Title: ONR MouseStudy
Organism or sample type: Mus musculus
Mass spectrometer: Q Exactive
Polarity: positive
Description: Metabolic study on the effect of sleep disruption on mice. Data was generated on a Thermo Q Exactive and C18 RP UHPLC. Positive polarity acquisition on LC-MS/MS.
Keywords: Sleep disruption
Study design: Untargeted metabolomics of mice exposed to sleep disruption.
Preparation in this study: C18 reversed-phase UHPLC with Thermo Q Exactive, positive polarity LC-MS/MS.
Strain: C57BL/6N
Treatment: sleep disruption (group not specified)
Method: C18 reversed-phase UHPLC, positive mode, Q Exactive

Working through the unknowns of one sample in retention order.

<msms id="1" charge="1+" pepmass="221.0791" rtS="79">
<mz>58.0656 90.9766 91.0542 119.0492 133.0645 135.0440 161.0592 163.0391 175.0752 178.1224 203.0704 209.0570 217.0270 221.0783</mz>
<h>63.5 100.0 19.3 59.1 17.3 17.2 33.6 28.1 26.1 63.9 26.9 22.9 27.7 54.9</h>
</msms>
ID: Best ion formula, uncertain: C10H14NaO4+. This ion alone may not settle the call.

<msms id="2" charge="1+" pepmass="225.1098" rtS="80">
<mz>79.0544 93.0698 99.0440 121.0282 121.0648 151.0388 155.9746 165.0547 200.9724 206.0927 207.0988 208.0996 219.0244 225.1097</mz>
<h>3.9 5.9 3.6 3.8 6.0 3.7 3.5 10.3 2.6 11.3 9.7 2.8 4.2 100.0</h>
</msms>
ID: Best ion formula, uncertain: C10H18NaO4+. This scan alone may not settle the call.

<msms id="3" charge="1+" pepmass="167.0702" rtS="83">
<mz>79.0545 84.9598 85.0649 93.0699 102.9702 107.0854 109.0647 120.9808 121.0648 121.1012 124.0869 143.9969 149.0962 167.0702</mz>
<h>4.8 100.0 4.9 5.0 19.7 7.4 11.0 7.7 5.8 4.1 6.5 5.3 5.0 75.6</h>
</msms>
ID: Likely formula C9H10O3 ([M+H]+, ion C9H11O3+). Much of the strong signal is not assigned to this ion.

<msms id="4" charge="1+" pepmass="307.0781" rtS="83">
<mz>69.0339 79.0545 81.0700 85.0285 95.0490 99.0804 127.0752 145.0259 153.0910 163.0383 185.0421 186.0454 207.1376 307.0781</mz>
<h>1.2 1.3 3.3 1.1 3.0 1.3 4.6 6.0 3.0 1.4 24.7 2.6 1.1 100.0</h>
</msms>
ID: [M+Na]+ of C13H16O7; a weak lead is Helicid, O=Cc1ccc(OC2OC(CO)C(O)C(O)C2O)cc1 or something close to it.
Candidates for C13H16O7 [M+Na]+, with the chance of each: 0.25 Helicin, O=Cc1ccccc1OC1OC(CO)C(O)C(O)C1O | 0.13 Helicid, O=Cc1ccc(OC2OC(CO)C(O)C(O)C2O)cc1 | 0.05 Benzoyl-beta-D-glucoside, O=C(OC1OC(CO)C(O)C(O)C1O)c1ccccc1 | 0.57 none of these
Assigned peaks: 307.0781 = precursor | 185.0421 = C6H10NaO5+ (C7H6O2 lost) | 163.0383 = C9H7O3+ (C4H9NaO4 lost) | 153.0910 = C9H13O2+ (C4H3NaO5 lost) | 145.0259 = C7H6NaO2+ (C6H10O5 lost) | 127.0752 = C7H11O2+ (C6H5NaO5 lost) | 99.0804 = C6H11O+ | 95.0490 = C6H7O+ | 85.0285 = C4H5O2+ | 81.0700 = C6H9+ | 79.0545 = C6H7+ | 69.0339 = C4H5O+

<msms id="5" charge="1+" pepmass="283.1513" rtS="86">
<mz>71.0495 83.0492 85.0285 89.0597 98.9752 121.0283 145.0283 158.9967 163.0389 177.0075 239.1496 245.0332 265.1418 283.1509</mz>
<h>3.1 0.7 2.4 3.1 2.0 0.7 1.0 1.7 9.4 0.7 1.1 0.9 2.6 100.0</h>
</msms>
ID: Best ion formula, uncertain: C13H24NaO5+. The call may need more than this one scan.

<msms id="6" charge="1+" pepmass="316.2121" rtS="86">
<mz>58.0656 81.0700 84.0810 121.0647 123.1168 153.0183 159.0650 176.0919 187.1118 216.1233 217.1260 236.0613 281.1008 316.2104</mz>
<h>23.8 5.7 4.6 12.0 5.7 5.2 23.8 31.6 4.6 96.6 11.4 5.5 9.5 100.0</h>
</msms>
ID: Tentatively COC(=O)CCC(=O)OCCN1C(C)(C)CC(O)CC1(C)C (C16H29NO5, [M+H]+).
Candidates for C16H29NO5 [M+H]+, with the chance of each: 0.61 COC(=O)CCC(=O)OCCN1C(C)(C)CC(O)CC1(C)C | 0.06 C=C(CC(=O)OC)OOCCN1C(C)(C)CC(O)CC1(C)C | 0.03 COC(=O)CCC(=O)OCCN1C(C)(C)CCC(O)C1(C)C | 0.30 none of these
Assigned peaks: 316.2104 = precursor | 216.1233 = C10H18NO4+ (C6H12O lost) | 187.1118 = C13H15O+ (C3H15NO4 lost) | 176.0919 = C7H14NO4+ (C9H16O lost) | 159.0650 = C7H11O4+ (C9H19NO lost) | 153.0183 = C7H5O4+ (C9H25NO lost) | 123.1168 = C9H15+ (C7H15NO5 lost) | 121.0647 = C8H9O+ (C8H21NO4 lost) | 84.0810 = C5H10N+ | 81.0700 = C6H9+ | 58.0656 = C3H8N+

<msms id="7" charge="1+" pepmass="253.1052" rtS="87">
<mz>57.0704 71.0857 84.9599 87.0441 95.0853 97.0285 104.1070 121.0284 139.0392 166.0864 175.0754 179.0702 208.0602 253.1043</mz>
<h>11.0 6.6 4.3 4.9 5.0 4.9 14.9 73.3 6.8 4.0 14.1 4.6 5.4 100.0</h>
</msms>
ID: Small ions: 104.1070 C5H14NO+, 95.0853 C7H11+, 87.0441 C4H7O2+, 71.0857 C5H11+, 57.0704 C4H9+.

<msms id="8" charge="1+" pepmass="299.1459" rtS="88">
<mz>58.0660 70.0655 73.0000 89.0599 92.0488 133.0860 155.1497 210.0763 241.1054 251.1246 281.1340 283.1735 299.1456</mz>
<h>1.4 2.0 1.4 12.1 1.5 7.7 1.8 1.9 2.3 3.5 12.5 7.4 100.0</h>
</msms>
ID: Small ions: 92.0488 C6H6N+, 89.0599 C4H9O2+, 70.0655 C4H8N+, 58.0660 C3H8N+.

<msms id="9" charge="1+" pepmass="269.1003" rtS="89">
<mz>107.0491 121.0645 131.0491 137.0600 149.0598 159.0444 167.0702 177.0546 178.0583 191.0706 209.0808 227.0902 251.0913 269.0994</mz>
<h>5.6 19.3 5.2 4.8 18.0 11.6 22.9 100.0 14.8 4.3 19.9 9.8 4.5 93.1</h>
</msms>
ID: Ranked ion formulas (unconfirmed): C13H17O6+, score 0.66. If right, neutral C13H16O6, [M+H]+. Assuming C13H17O6+: fragment formulas: 251.0913 C13H15O5+, 227.0902 C11H15O5+, 209.0808 C11H13O4+, 191.0706 C11H11O3+, 177.0546 C10H9O3+, 167.0702 C9H11O3+, 159.0444 C10H7O2+, 149.0598 C9H9O2+, 131.0491 C9H7O+, 121.0645 C8H9O+, 107.0491 C7H7O+.

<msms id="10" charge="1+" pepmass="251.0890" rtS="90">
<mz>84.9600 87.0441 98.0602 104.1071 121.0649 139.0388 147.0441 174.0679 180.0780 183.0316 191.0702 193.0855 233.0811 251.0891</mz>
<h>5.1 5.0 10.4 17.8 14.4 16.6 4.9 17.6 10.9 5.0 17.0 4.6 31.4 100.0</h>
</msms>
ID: Small ions: 104.1071 C5H14NO+, 87.0441 C4H7O2+. Ranked ion formulas (unconfirmed): C7H16N4O4P+, score 0.24.

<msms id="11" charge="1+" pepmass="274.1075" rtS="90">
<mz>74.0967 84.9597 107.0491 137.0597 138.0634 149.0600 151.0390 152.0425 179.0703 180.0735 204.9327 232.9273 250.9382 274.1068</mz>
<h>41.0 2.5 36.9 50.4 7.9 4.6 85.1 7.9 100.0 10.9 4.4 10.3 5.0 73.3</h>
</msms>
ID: Best ion formula, uncertain: C15H16NO4+.
Assigned peaks: 274.1068 = precursor | 179.0703 = C10H11O3+ (C5H5NO lost) | 151.0390 = C8H7O3+ (C7H9NO lost) | 149.0600 = C9H9O2+ (C6H7NO2 lost) | 107.0491 = C7H7O+ (C8H9NO3 lost)

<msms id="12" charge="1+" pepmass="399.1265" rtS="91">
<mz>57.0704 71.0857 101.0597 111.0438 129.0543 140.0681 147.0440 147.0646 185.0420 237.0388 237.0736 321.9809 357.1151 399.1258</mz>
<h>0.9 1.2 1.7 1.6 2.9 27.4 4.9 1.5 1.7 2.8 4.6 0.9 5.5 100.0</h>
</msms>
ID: Precursor loses C2H2O to 357.1151, C6H10O5 to 237.0736.

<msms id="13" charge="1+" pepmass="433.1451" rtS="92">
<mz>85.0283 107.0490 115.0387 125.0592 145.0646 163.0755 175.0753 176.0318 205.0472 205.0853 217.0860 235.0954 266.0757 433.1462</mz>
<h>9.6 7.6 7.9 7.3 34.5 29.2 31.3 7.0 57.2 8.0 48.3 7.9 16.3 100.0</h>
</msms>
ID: Small ions: 115.0387 C5H7O3+, 85.0283 C4H5O2+.

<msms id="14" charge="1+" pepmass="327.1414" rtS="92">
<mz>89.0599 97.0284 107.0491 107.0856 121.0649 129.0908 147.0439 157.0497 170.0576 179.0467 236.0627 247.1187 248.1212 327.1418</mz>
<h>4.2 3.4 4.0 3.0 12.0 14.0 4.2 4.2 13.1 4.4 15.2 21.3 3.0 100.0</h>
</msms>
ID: Small ions: 107.0856 C8H11+, 89.0599 C4H9O2+.

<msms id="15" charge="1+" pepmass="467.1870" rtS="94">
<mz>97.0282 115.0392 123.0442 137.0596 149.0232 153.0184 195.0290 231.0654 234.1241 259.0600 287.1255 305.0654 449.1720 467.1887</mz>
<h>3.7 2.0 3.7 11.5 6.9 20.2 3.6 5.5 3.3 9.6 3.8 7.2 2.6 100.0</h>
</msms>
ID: Likely formula C21H32O10 ([M+Na]+, ion C21H32NaO10+).
Assigned peaks: 467.1887 = precursor | 287.1255 = C15H20NaO4+ (C6H12O6 lost) | 234.1241 = C14H18O3+• | 231.0654 = C13H11O4+ | 195.0290 = C9H7O5+ | 153.0184 = C7H5O4+ | 149.0232 = C8H5O3+ | 123.0442 = C7H7O2+ | 115.0392 = C5H7O3+ | 97.0282 = C5H5O2+

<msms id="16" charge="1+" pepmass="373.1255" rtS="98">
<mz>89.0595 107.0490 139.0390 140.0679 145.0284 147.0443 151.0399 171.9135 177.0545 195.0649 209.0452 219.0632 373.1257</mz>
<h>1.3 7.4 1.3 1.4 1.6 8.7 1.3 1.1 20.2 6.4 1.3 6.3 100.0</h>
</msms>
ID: Small ions: 89.0595 C4H9O2+. Ranked ion formulas (unconfirmed): C13H26O10P+, score 0.50; C18H22NaO7+, score 0.38.

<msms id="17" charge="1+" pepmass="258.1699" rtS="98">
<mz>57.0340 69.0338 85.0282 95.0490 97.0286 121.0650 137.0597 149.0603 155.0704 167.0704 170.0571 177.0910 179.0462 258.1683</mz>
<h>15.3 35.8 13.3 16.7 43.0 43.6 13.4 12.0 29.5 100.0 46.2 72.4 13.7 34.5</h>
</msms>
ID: Best ion formula, uncertain: C13H24NO4+. The call may need more than this one scan.
Assigned peaks: 258.1683 = precursor | 177.0910 = C11H13O2+ (C2H11NO2 lost) | 170.0571 = C8H10O4+• | 155.0704 = C8H11O3+ (C5H13NO lost) | 121.0650 = C8H9O+ (C5H15NO3 lost) | 97.0286 = C5H5O2+ (C8H19NO2 lost) | 95.0490 = C6H7O+ (C7H17NO3 lost) | 85.0282 = C4H5O2+ (C9H19NO2 lost) | 69.0338 = C4H5O+ (C9H19NO3 lost) | 57.0340 = C3H5O+

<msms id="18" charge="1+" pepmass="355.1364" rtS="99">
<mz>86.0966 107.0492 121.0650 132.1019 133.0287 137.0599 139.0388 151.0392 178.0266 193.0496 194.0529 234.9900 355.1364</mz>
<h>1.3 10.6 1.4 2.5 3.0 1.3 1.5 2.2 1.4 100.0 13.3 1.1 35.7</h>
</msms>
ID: Best ion formula, uncertain: C15H24NaO8+.
Assigned peaks: 355.1364 = precursor | 193.0496 = C10H9O4+ (C5H15NaO4 lost) | 107.0492 = C7H7O+

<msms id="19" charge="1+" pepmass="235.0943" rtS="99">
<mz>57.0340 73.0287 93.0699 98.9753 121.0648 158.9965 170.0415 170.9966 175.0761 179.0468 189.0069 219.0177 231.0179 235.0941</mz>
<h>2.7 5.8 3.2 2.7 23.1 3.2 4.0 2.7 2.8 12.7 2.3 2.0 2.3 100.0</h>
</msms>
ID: Likely formula C11H16O4 ([M+Na]+, ion C11H16NaO4+).
Assigned peaks: 235.0941 = precursor | 175.0761 = C11H11O2+ (H5NaO2 lost) | 121.0648 = C8H9O+ (C3H7NaO3 lost) | 93.0699 = C7H9+ (C4H7NaO4 lost) | 73.0287 = C3H5O2+ (C8H11NaO2 lost) | 57.0340 = C3H5O+ (C8H11NaO3 lost)

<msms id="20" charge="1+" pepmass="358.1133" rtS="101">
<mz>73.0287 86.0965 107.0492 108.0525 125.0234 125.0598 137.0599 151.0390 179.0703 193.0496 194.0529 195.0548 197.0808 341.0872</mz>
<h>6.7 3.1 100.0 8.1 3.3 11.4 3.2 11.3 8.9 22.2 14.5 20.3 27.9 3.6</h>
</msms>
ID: Best ion formula, uncertain: C15H20NO9+.
Assigned peaks: 197.0808 = C10H13O4+ (C5H7NO5 lost) | 193.0496 = C10H9O4+ (C5H11NO5 lost) | 179.0703 = C10H11O3+ (C5H9NO6 lost) | 151.0390 = C8H7O3+ | 125.0598 = C7H9O2+ | 107.0492 = C7H7O+ | 73.0287 = C3H5O2+

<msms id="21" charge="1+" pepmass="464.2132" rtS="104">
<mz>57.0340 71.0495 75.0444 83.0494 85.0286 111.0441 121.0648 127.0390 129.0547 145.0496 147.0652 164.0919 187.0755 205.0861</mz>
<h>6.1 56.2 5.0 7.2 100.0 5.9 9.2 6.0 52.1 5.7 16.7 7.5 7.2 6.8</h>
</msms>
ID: [M+NH4]+ of C20H30O11; a weak lead is CC1OC(OCC2OC(OCCc3ccc(O)cc3)C(O)C(O)C2O)C(O)C(O)C1O or something close to it. Class: Organooxygen compounds.
Candidates for C20H30O11 [M+NH4]+, with the chance of each: 0.08 crosatoside B, CC1OC(OC2C(OCCc3ccc(O)cc3)OC(CO)C(O)C2O)C(O)C(O)C1O | 0.07 CC1OC(OCC2OC(Oc3ccc(CCO)cc3)C(O)C(O)C2O)C(O)C(O)C1O | 0.05 CC1OC(OCC2OC(OCCc3ccc(O)cc3)C(O)C(O)C2O)C(O)C(O)C1O | 0.80 none of these
Assigned peaks: 205.0861 = C12H13O3+ | 187.0755 = C12H11O2+ | 164.0919 = C6H14NO4+ | 147.0652 = C6H11O4+ | 145.0496 = C6H9O4+ | 129.0547 = C6H9O3+ | 127.0390 = C6H7O3+ | 121.0648 = C8H9O+ | 111.0441 = C6H7O2+ | 85.0286 = C4H5O2+ | 83.0494 = C5H7O+ | 75.0444 = C3H7O2+ | 71.0495 = C4H7O+ | 57.0340 = C3H5O+

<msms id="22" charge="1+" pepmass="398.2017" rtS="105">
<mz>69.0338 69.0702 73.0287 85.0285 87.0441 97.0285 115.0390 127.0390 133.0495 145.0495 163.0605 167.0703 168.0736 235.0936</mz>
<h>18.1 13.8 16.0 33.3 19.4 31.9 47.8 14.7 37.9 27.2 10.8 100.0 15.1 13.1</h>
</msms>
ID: Likely formula C16H28O10 ([M+NH4]+, ion C16H32NO10+). This scan alone may not settle the call.
Assigned peaks: 167.0703 = C9H11O3+ | 163.0605 = C6H11O5+ | 145.0495 = C6H9O4+ | 133.0495 = C5H9O4+ | 127.0390 = C6H7O3+ | 115.0390 = C5H7O3+ | 97.0285 = C5H5O2+ | 87.0441 = C4H7O2+ | 85.0285 = C4H5O2+ | 73.0287 = C3H5O2+ | 69.0702 = C5H9+ | 69.0338 = C4H5O+

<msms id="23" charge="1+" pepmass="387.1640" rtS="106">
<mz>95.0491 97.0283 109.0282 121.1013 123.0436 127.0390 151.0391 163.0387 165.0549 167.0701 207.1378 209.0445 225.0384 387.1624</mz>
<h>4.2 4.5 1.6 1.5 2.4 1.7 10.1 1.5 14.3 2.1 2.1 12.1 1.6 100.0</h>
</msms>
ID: Ranked ion formulas (unconfirmed): C18H27O9+, score 0.75. If right, neutral C18H26O9, [M+H]+. Assuming C18H27O9+: fragments: 225.0384 C10H9O6+, 209.0445 C10H9O5+, 207.1378 C13H19O2+, 167.0701 C9H11O3+, 165.0549 C9H9O3+, 163.0387 C9H7O3+, 151.0391 C8H7O3+, 127.0390 C6H7O3+, 123.0436 C7H7O2+, 121.1013 C9H13+, 109.0282 C6H5O2+, 97.0283 C5H5O2+, 95.0491 C6H7O+.

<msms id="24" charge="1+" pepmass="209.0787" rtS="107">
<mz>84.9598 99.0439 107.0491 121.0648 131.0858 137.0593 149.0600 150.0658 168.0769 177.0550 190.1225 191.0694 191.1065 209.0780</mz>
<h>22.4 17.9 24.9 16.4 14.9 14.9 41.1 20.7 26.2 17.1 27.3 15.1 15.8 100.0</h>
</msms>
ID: Precursor loses H2O to 191.0694.

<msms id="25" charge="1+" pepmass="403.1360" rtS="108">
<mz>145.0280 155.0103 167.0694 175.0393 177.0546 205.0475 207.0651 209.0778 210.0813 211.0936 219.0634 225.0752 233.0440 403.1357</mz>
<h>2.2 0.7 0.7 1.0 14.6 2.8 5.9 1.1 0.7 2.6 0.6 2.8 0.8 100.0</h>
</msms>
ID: Best ion formula, uncertain: C19H24NaO8+.
Assigned peaks: 403.1357 = precursor | 233.0440 = C12H9O5+ (C7H15NaO3 lost) | 225.0752 = C11H13O5+ (C8H11NaO3 lost) | 219.0634 = C10H12NaO4+ (C9H12O4 lost) | 211.0936 = C9H16NaO4+ (C10H8O4 lost) | 209.0778 = C9H14NaO4+ (C10H10O4 lost) | 207.0651 = C11H11O4+ (C8H13NaO4 lost) | 205.0475 = C9H10NaO4+ (C10H14O4 lost) | 177.0546 = C10H9O3+ | 175.0393 = C10H7O3+ | 167.0694 = C9H11O3+ | 145.0280 = C9H5O2+

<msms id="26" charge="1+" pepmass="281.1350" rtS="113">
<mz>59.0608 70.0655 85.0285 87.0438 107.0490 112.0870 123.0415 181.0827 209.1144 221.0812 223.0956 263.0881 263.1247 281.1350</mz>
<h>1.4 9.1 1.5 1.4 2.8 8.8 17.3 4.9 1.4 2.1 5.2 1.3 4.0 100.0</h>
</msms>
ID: Precursor loses H2O to 263.1247. Ranked ion formulas (unconfirmed): C11H17N6O3+, score 0.75. If right, neutral C11H16N6O3, [M+H]+. Assuming C11H17N6O3+: fragments: 263.1247 C11H15N6O2+, 209.1144 C8H13N6O+, 181.0827 C6H9N6O+, 112.0870 C5H10N3+, 107.0490 C7H7O+, 87.0438 C4H7O2+, 85.0285 C4H5O2+, 70.0655 C4H8N+, 59.0608 C2H7N2+.

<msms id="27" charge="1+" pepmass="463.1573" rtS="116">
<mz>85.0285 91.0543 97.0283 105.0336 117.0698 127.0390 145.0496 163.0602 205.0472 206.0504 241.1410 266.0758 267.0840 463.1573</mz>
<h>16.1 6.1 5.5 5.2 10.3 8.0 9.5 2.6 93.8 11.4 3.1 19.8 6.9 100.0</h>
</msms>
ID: Tentatively COc1cc(C(O)C(CO)Oc2c(OC)cc(C(O)C(O)CO)cc2OC)ccc1O (C21H28O10, [M+Na]+).
Candidates for C21H28O10 [M+Na]+, with the chance of each: 0.54 COc1cc(C(O)C(CO)Oc2c(OC)cc(C(O)C(O)CO)cc2OC)ccc1O | 0.46 none of these
Assigned peaks: 463.1573 = precursor | 267.0840 = C11H16NaO6+ (C10H12O4 lost) | 266.0758 = C11H15NaO6+• | 205.0472 = C9H10NaO4+ | 145.0496 = C6H9O4+ | 127.0390 = C6H7O3+ | 117.0698 = C9H9+ | 105.0336 = C7H5O+ | 97.0283 = C5H5O2+ | 91.0543 = C7H7+ | 85.0285 = C4H5O2+

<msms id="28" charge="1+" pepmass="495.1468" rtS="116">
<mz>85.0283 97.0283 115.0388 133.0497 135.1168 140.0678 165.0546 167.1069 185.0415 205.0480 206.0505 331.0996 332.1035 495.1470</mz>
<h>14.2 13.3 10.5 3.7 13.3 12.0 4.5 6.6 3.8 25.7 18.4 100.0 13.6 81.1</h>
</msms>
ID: Small ions: 135.1168 C10H15+, 115.0388 C5H7O3+, 85.0283 C4H5O2+.

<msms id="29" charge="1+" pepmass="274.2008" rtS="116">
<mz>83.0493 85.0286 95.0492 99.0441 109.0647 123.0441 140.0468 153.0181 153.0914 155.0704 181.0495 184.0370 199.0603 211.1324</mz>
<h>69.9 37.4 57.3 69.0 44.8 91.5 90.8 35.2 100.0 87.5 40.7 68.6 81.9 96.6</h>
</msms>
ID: Best ion formula, uncertain: C14H28NO4+. This scan alone may not settle the call.
Assigned peaks: 211.1324 = C12H19O3+ (C2H9NO lost) | 140.0468 = C7H8O3+• | 123.0441 = C7H7O2+ (C7H21NO2 lost) | 109.0647 = C7H9O+ (C7H19NO3 lost) | 99.0441 = C5H7O2+ (C9H21NO2 lost) | 95.0492 = C6H7O+ (C8H21NO3 lost) | 85.0286 = C4H5O2+ (C10H23NO2 lost) | 83.0493 = C5H7O+ (C9H21NO3 lost)
